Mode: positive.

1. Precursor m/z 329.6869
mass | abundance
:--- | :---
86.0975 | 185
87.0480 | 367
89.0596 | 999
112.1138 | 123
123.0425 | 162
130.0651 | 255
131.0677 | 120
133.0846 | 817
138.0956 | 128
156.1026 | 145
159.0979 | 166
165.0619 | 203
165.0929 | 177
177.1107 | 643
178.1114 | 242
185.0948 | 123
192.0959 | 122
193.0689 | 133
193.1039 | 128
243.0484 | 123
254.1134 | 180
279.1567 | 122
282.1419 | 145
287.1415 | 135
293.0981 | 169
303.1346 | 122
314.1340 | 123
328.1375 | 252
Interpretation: Fragments with one fitting formula: 89.0596 C4H9O2+. Commonly read as 89.0596 (polyethylene glycol unit), though other structures fit. tR 218 s.

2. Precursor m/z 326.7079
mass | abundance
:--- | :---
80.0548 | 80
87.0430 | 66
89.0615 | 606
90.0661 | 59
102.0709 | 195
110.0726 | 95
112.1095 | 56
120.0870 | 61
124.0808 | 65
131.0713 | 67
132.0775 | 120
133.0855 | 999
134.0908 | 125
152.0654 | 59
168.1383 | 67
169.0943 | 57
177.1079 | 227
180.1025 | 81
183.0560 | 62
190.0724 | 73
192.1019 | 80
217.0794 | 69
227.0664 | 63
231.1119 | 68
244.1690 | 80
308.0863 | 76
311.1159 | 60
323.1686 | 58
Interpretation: Fragments with one fitting formula: 87.0430 C4H7O2+. tR 218 s.

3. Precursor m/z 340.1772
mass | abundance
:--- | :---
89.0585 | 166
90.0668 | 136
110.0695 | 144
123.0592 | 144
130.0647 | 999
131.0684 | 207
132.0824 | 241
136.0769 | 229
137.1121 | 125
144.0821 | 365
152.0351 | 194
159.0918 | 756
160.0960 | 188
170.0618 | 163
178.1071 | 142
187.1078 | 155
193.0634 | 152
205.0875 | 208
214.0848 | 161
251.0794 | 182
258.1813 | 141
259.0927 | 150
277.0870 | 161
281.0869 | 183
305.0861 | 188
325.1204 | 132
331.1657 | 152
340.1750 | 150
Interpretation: Fragments with one fitting formula: 130.0647 C9H8N+, 89.0585 C4H9O2+. Commonly read as 130.0647 (indole methylene), 89.0585 (polyethylene glycol unit), though other structures fit. tR 220 s.

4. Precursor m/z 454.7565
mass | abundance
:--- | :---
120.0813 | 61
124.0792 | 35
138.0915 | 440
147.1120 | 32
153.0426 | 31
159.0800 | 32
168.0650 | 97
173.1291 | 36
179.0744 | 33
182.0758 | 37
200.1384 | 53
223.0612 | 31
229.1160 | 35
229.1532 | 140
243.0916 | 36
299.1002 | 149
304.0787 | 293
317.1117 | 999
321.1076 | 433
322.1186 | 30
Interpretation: Fragments with one fitting formula: 138.0915 C8H12NO+, 120.0813 C8H10N+. tR 220 s.

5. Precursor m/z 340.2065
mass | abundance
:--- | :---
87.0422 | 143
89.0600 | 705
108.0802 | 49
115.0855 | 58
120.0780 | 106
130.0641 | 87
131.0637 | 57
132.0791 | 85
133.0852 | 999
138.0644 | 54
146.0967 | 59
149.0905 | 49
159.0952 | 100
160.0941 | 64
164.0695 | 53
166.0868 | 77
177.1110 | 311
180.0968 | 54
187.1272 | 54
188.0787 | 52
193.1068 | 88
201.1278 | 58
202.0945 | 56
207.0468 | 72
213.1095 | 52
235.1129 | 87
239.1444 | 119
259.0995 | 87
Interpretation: Fragments with one fitting formula: 146.0967 C10H12N+, 130.0641 C9H8N+, 115.0855 C5H11N2O+, 89.0600 C4H9O2+. Commonly read as 89.0600 (polyethylene glycol unit), though other structures fit. tR 221 s.

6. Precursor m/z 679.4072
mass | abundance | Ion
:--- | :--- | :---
86.0951 | 40 | 
87.0445 | 120 | C4H7O2+
89.0585 | 242 | C4H9O2+ (*CCOCCO)
91.0651 | 36 | 
101.0699 | 42 | 
131.0681 | 49 | 
133.0847 | 999 | C6H13O3+ (*CCOCCOCCO)
136.0761 | 48 | 
143.1203 | 39 | 
148.0355 | 37 | 
164.0658 | 37 | 
166.0161 | 37 | 
175.0970 | 89 | C8H15O4+
177.1109 | 507 | C8H17O4+ (*CCOCCOCCOCCO)
178.1177 | 44 | 
187.1096 | 65 | C13H15O+
200.1341 | 58 | 
213.1203 | 37 | 
226.0826 | 42 | 
245.1486 | 64 | 
254.1057 | 42 | 
265.1862 | 36 | 
313.0241 | 40 | 
316.1529 | 42 | 
328.1612 | 42 | 
338.0981 | 38 | 
365.1427 | 39 | 
677.1357 | 38 | 
Interpretation: [M+H]+ of C30H62O16, probably HO-PEG15-OH, OCCOCCOCCOCCOCCOCCOCCOCCOCCOCCOCCOCCOCCOCCOCCO. Confidence 0.85. tR 223 s.
Candidates for C30H62O16 [M+H]+, with the chance of each: HO-PEG15-OH, OCCOCCOCCOCCOCCOCCOCCOCCOCCOCCOCCOCCOCCOCCOCCO 85%; not listed 15%

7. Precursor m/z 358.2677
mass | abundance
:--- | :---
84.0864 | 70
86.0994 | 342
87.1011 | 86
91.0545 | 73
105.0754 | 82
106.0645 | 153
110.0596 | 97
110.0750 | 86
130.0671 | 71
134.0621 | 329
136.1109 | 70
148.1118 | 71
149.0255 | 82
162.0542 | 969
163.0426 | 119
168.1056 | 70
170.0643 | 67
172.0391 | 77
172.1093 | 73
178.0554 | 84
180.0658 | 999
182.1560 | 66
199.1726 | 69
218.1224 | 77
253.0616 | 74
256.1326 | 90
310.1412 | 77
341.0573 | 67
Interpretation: Fragments with one fitting formula: 148.1118 C10H14N+, 106.0645 C7H8N+, 91.0545 C7H7+. tR 227 s.

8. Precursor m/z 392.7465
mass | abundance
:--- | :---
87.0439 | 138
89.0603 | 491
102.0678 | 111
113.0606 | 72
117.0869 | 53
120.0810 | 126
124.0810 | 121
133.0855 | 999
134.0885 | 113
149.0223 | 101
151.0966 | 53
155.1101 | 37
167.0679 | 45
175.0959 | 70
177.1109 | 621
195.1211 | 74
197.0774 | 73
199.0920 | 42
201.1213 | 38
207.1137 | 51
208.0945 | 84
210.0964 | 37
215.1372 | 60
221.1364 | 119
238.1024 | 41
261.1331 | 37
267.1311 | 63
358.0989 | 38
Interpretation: Fragments with one fitting formula: 120.0810 C8H10N+, 89.0603 C4H9O2+, 87.0439 C4H7O2+. Commonly read as 89.0603 (polyethylene glycol unit), though other structures fit. tR 228 s.

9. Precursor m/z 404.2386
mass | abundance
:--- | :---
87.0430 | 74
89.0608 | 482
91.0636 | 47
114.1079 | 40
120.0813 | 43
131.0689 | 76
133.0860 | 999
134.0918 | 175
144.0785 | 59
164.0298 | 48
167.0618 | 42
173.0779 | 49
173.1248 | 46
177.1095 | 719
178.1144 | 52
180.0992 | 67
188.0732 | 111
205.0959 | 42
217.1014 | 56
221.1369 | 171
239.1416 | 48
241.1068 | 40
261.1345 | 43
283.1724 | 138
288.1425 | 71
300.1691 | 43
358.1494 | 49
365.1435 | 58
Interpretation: Fragments with one fitting formula: 133.0860 C6H13O3+, 87.0430 C4H7O2+. Commonly read as 133.0860 (polyethylene glycol unit), though other structures fit. tR 228 s.

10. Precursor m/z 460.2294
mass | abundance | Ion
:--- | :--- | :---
137.0590 | 119 | C8H9O2+
177.0543 | 90 | C10H9O3+
221.0795 | 999 | C12H13O4+
222.0829 | 129 | 
Interpretation: Best ion formula, uncertain: C25H34NO7+. Confidence 0.66. tR 232 s.
Candidates for C25H34NO7 [M]+, with the chance of each: COc1cc(CC(CO)Oc2ccc(C=CC(=O)OCC[N+](C)(C)C)cc2OC)ccc1O (in silico) 11%; not listed 89%

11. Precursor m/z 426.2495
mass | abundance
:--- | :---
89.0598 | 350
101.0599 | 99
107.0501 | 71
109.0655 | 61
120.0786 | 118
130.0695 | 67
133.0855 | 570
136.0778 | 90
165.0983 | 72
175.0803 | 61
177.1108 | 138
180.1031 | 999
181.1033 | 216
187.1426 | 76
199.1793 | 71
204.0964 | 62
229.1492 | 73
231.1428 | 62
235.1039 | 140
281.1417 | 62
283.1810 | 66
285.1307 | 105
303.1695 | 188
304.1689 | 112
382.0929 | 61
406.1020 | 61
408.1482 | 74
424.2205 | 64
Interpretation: Fragments with one fitting formula: 109.0655 C7H9O+, 101.0599 C5H9O2+, 89.0598 C4H9O2+. Commonly read as 89.0598 (polyethylene glycol unit), though other structures fit. tR 233 s.

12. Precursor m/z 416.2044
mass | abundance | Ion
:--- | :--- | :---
107.0489 | 227 | C7H7O+
121.0280 | 215 | C7H5O2+
165.0532 | 853 | C9H9O3+
166.0568 | 53 | 
183.0815 | 71 | 
192.0398 | 83 | 
207.0639 | 999 | C11H11O4+
208.0665 | 84 | 
211.0730 | 195 | C14H11O2+
212.0767 | 45 | 
239.0694 | 84 | C15H11O3+
240.0727 | 39 | 
251.0901 | 266 | C13H15O5+
252.0910 | 40 | 
253.0829 | 44 | C16H13O3+
271.0911 | 54 | 
357.1313 | 171 | C20H21O6+ (loss of C3H9N)
358.1349 | 37 | 
Interpretation: Best ion formula, uncertain: C23H30NO6+. Confidence 0.55. tR 238 s.

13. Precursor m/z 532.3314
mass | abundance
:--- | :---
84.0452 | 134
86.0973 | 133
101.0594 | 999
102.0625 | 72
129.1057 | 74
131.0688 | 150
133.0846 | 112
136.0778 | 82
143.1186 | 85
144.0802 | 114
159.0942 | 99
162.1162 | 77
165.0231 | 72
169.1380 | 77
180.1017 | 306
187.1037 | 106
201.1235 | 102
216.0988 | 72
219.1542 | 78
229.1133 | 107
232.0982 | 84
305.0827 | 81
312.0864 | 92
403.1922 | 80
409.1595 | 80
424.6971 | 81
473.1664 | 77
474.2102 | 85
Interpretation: Fragments with one fitting formula: 144.0802 C10H10N+, 84.0452 C4H6NO+. tR 241 s.

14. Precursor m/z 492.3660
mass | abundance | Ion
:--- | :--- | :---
86.0965 | 184 | C5H12N+
88.0781 | 82 | 
109.0673 | 76 | 
120.0853 | 197 | 
128.0704 | 228 | C6H10NO2+
132.1060 | 110 | 
138.0967 | 92 | 
147.0482 | 82 | 
164.0360 | 134 | 
166.0896 | 85 | 
180.0989 | 253 | 
181.1006 | 83 | 
183.1485 | 89 | 
184.0733 | 176 | C9H12O4+•
196.0531 | 79 | 
213.1547 | 91 | 
219.1052 | 89 | 
233.1646 | 91 | 
265.0913 | 83 | 
274.0704 | 96 | 
305.1164 | 101 | 
309.1093 | 94 | 
322.1469 | 78 | 
323.1388 | 113 | 
396.3236 | 87 | C27H42NO+ (loss of C2H8O4)
474.3541 | 999 | C29H48NO4+ (loss of H2O)
475.3488 | 223 | 
476.3564 | 96 | 
Interpretation: Best ion formula, uncertain: C29H50NO5+. Confidence 0.53. tR 253 s.

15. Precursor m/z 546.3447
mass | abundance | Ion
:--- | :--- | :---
89.0600 | 75 | C4H9O2+
110.0225 | 48 | C5H4NO2+
115.0759 | 999 | C6H11O2+
116.0761 | 102 | 
128.0754 | 46 | 
133.0867 | 110 | C9H11N+•
137.0449 | 42 | C4H9O5+
142.0583 | 46 | 
160.0791 | 45 | 
164.0889 | 56 | 
166.0859 | 67 | C9H12NO2+
175.1151 | 51 | 
176.1216 | 52 | 
180.0638 | 55 | C9H10NO3+
180.1017 | 570 | C10H14NO2+
181.1021 | 56 | 
187.1061 | 68 | 
189.0852 | 49 | 
192.0846 | 43 | C7H14NO5+
195.1139 | 76 | 
207.1211 | 49 | C9H19O5+
236.0915 | 48 | C12H14NO4+
259.2052 | 53 | C18H27O+
267.1197 | 49 | C14H19O5+
288.1931 | 45 | C18H26NO2+
303.1698 | 53 | 
318.1732 | 42 | 
342.0971 | 45 | 
Interpretation: Best ion formula, uncertain: C24H52NO12+. Confidence 0.54. tR 260 s.

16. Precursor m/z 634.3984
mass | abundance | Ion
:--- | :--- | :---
83.0508 | 58 | 
87.0468 | 69 | 
89.0615 | 76 | 
115.0768 | 999 | 
116.0804 | 104 | 
124.0806 | 80 | 
127.1009 | 74 | 
133.0868 | 414 | C9H11N+•
137.0614 | 90 | 
153.0558 | 80 | 
159.0990 | 74 | 
168.1343 | 58 | 
177.1106 | 129 | C8H17O4+
180.1013 | 190 | C10H14NO2+
212.1268 | 62 | C11H18NO3+
221.1367 | 76 | C10H21O5+
274.0700 | 102 | C14H12NO5+
290.1100 | 60 | 
301.1585 | 74 | C22H21O+
304.1752 | 104 | C14H26NO6+
308.1324 | 74 | C12H22NO8+
343.1697 | 166 | C24H23O2+
418.9711 | 60 | 
426.1508 | 70 | 
435.1378 | 61 | 
475.0947 | 60 | 
497.0985 | 63 | 
591.3087 | 100 | 
Interpretation: Best ion formula, uncertain: C28H60NO14+. Confidence 0.88. tR 265 s.
Candidates, with the chance of each: NCCOCCOCCOCCOCCOCCOCCOCCOCCOCCOCCOCCOCCOCCO as [M+H]+ 14%; C=COCCOCCOCCOCCOCCOCCOCCOCCOCCOCCOCCOCCOCCO as [M+NH4]+ (in silico) 3%; not listed 83%

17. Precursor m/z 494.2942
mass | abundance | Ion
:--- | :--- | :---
180.1012 | 97 | C10H14NO2+
207.1077 | 39 | 
396.3235 | 480 | C27H42NO+ (loss of H2O4S)
397.3311 | 145 | C27H43NO+•
414.3364 | 999 | C27H44NO2+ (loss of SO3)
415.3407 | 257 | 
416.3445 | 60 | 
494.2955 | 93 | precursor
Interpretation: C27H44NO5S+; most likely C27H43NO5S as [M+H]+. No structure assigned. Confidence 0.78. tR 270 s.

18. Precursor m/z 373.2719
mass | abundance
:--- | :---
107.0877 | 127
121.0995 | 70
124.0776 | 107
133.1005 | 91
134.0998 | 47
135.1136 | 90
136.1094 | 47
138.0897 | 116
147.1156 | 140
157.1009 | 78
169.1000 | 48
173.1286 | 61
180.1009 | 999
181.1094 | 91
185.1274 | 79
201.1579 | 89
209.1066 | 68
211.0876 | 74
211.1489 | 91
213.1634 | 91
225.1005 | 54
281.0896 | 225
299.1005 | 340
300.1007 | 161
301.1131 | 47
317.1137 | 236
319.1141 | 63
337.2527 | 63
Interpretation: Best ion formula, uncertain: C24H37O3+. Much of the strong signal is not assigned to this ion. tR 271 s.

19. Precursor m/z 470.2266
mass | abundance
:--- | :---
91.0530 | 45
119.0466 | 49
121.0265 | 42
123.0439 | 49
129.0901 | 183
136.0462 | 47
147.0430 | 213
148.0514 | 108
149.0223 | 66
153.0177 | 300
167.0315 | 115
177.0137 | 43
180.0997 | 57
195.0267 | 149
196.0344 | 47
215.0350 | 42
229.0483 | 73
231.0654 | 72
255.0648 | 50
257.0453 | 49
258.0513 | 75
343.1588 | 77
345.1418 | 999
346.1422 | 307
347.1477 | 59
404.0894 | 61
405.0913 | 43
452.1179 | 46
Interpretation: Formula candidates: C25H32N3O6+ (93% of fragment height). tR 274 s.

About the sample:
The study covers: Homo sapiens, Bacteria
MS platform: Orbitrap Fusion
Study design: Fecal samples from patients with ulcerative colitis of varying endoscopic severity were profiled by metabolomics and TMT metaproteomics. The design compares severity groups (UC 1 to 5) based on clinical endoscopic scores.
Preparation in this study: Fecal samples; TMT MS3 quantitative proteomics on Orbitrap Fusion; metabolomics by LC-MS/MS on Bruker Maxis qTOF.
Data set: UC Severity Multiomics MSV000082094
